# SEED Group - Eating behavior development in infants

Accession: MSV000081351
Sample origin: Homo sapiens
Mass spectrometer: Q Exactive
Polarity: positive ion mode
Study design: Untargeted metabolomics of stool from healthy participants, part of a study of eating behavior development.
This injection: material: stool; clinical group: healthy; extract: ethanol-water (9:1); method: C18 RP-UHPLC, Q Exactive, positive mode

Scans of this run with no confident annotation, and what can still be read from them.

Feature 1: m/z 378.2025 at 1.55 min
{116.0706, 999} C5H10NO2+
{235.1441, 840} C13H19N2O2+
{136.0757, 825} C8H10NO+
{72.0810, 261} C4H10N+
{263.1393, 202} C14H19N2O3+
{70.0654, 197} C4H8N+
{120.0808, 158} C8H10N+
{122.0600, 144} C7H8NO+
{164.1070, 69} C10H14NO+
{99.0552, 61} C4H7N2O+
{236.1474, 59}
{86.0965, 47} C5H12N+
{262.1187, 42} C13H16N3O3+
{218.1382, 42} C10H20NO4+
Result: [M+H]+ of C19H27N3O5; a weak lead is Tyr-Val-Pro, CC(C)C(NC(=O)C(N)Cc1ccc(O)cc1)C(=O)N1CCCC1C(=O)O or something close to it. Class: Carboxylic acids and derivatives.
Ranked candidates for C19H27N3O5 [M+H]+: Val-Tyr-Pro, CC(C)C(N)C(=O)NC(Cc1ccc(O)cc1)C(=O)N1CCCC1C(=O)O, p=0.27; Tyr-Val-Pro, CC(C)C(NC(=O)C(N)Cc1ccc(O)cc1)C(=O)N1CCCC1C(=O)O, p=0.20; other, p=0.53

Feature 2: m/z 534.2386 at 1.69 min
{196.1333, 999} C11H18NO2+
{116.0707, 965} C5H10NO2+
{372.1871, 939} C15H26N5O6+
{86.0965, 868} C5H12N+
{323.1955, 841} C17H27N2O4+
{164.1071, 786} C10H14NO+
{89.0597, 697} C4H9O2+
{291.1706, 519} C16H23N2O3+
{230.1376, 513}
{70.0654, 481} C4H8N+
{263.1753, 456} C15H23N2O2+
{133.0863, 445}
{384.1821, 433}
{415.1306, 412}
{311.1962, 410} C16H27N2O4+
{327.2013, 345}
{160.0345, 335} C4H6N3O4+
{534.2435, 313} C21H36N5O11+ precursor
Result: Best ion formula, uncertain: C21H36N5O11+. The call may need more than this one scan.

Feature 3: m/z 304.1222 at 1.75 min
{144.1020, 999} C7H14NO2+
{86.0965, 360} C5H12N+
{98.0965, 178} C6H12N+
{97.0284, 158} C5H5O2+
{145.1055, 150}
{69.0338, 125} C4H5O+
{158.9965, 95}
{109.0648, 84} C7H9O+
{76.0395, 71} C2H6NO2+
{98.9753, 64} H3O4S+
{115.0390, 64} C5H7O3+
{128.1070, 60} C7H14NO+
{177.0072, 52}
{69.0702, 51} C5H9+
{295.1164, 48}
{132.1019, 43} C6H14NO2+
{257.1855, 41}
Result: Best ion formula, uncertain: C13H22NO5S+. A better scan would help confirm this.

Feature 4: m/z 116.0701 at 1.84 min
{70.0654, 999} C4H8N+ (CH2O2 lost)
{116.0706, 310} C5H10NO2+ precursor
{56.9653, 247}
{69.0702, 80}
Result: [M+H]+ of C5H9NO2; a weak lead is Proline, O=C(O)C1CCCN1 or something close to it. Class: Carboxylic acids and derivatives.
Ranked candidates for C5H9NO2 [M+H]+: Proline, O=C(O)C1CCCN1, p=0.45; other, p=0.55

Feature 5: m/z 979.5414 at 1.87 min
{406.2337, 999} C21H32N3O5+
{263.1751, 946} C15H23N2O2+
{291.1700, 858} C16H23N2O3+
{213.1235, 812} C10H17N2O3+
{230.1390, 645}
{311.1960, 556} C16H27N2O4+
{116.0708, 550} C5H10NO2+
{216.1235, 294}
{198.1120, 289} C10H16NO3+
{339.1917, 281}
{321.1818, 276}
{490.2781, 267}
{293.1850, 251} C16H25N2O3+
{436.2441, 217} C22H34N3O6+
{472.2653, 193}
{70.0655, 183} C4H8N+
{329.2065, 170} C16H29N2O5+
{265.1912, 165} C15H25N2O2+
Result: C44H79N6O18+; most likely C22H39N3O9 as [2M+H]+. No structure assigned. Another ion of the same compound would help confirm this.

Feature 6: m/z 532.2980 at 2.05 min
{89.0598, 999} C4H9O2+
{162.0762, 701} C6H12NO4+
{133.0860, 596}
{72.0447, 468} C3H6NO+
{96.0444, 247} C5H6NO+
{371.2265, 212} C16H35O9+
{532.2966, 210} C23H42N5O9+ precursor
{126.0550, 207} C6H8NO2+
{86.0965, 201} C5H12N+
{177.1124, 171} C8H17O4+
{70.0654, 142} C4H8N+
{196.1329, 136} C11H18NO2+
{144.0656, 134} C6H10NO3+
{323.1968, 120} C17H27N2O4+
{116.0707, 102} C5H10NO2+
{164.1074, 77} C10H14NO+
{84.0810, 74} C5H10N+
{72.0812, 64} C4H10N+
Result: Best ion formula, uncertain: C23H42N5O9+. The call may need more than this one scan.

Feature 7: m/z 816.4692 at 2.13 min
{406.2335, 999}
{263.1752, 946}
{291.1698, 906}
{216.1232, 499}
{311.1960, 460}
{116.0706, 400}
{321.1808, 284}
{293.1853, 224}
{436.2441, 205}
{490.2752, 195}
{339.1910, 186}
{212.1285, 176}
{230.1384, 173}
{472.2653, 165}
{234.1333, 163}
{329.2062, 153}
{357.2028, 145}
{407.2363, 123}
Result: By mass alone: 116.0706 C5H10NO2+.

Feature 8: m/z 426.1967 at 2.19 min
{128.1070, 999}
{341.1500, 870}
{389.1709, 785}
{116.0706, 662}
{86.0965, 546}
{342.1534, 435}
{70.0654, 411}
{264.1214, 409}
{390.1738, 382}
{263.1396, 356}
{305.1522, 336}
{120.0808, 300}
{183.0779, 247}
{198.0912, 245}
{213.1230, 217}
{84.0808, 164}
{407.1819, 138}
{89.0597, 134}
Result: By mass alone: 128.1070 C7H14NO+, 120.0808 C8H10N+, 116.0706 C5H10NO2+, 89.0597 C4H9O2+, 86.0965 C5H12N+, 84.0808 C5H10N+, 70.0654 C4H8N+.
